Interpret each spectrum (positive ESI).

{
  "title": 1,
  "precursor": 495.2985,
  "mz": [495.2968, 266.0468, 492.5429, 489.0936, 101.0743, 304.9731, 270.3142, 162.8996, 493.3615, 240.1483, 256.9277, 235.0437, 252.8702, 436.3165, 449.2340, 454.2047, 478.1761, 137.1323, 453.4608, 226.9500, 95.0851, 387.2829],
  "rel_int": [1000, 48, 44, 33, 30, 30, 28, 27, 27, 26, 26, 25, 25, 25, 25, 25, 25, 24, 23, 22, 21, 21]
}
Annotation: Composition C29H45NaO3P+; not identified further. This ion alone may not settle the call. Eluted at 11.7 min.

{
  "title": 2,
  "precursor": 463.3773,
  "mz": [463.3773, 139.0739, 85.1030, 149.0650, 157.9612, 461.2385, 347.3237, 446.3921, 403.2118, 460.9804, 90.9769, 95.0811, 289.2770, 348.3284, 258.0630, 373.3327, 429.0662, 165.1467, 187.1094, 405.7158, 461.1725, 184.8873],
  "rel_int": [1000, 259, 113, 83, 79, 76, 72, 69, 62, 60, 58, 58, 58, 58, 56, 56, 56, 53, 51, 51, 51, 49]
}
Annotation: Best ion formula, uncertain: C29H51O4+. This scan alone may not settle the call. Eluted at 11.8 min.

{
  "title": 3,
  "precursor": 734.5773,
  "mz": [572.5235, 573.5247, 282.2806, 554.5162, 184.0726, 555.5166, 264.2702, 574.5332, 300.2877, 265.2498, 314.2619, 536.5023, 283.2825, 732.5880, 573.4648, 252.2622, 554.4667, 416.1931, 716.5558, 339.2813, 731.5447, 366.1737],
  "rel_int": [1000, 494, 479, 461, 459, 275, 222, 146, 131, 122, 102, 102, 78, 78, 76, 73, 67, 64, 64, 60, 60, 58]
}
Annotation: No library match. Formula: undetermined. Losses from the precursor: C6H10O5 to 572.5235, C6H12O6 to 554.5162. Eluted at 11.8 min.

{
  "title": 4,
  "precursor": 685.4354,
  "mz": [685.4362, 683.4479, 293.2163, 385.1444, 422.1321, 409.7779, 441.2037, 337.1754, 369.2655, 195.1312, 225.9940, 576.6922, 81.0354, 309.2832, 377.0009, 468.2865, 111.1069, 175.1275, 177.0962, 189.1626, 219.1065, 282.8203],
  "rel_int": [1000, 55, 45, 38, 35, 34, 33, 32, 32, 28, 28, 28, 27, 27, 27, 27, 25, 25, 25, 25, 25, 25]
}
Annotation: Composition C42H63NaO4P+; not identified further. This ion alone may not settle the call. Eluted at 11.7 min.

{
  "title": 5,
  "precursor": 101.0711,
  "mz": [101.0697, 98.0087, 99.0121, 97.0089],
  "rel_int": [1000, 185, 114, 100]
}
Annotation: Best ion formula, uncertain: C4H9N2O+. Eluted at 11.8 min.

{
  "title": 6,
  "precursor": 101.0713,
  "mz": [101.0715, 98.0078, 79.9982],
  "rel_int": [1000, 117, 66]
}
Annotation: Best ion formula, uncertain: C4H9N2O+. This scan alone may not settle the call. Eluted at 11.8 min.

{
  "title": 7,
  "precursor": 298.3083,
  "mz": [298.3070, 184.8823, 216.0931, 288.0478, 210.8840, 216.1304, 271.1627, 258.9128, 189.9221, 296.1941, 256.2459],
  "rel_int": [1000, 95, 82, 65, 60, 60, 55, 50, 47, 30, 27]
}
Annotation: Best ion formula, uncertain: C19H40NO+. Eluted at 11.9 min.

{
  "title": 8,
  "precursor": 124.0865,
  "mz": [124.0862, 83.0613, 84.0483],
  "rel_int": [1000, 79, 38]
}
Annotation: Composition C6H10N3+; not identified further. Class: Diazines. This scan alone may not settle the call. Confidence 0.98. Eluted at 11.7 min.
Peak formulas, by exact mass: 83.0613: C4H7N2+ (C2H3N lost); 124.0862: C6H10N3+ precursor

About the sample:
Organism: Mus musculus
MS platform: maXis
Preparation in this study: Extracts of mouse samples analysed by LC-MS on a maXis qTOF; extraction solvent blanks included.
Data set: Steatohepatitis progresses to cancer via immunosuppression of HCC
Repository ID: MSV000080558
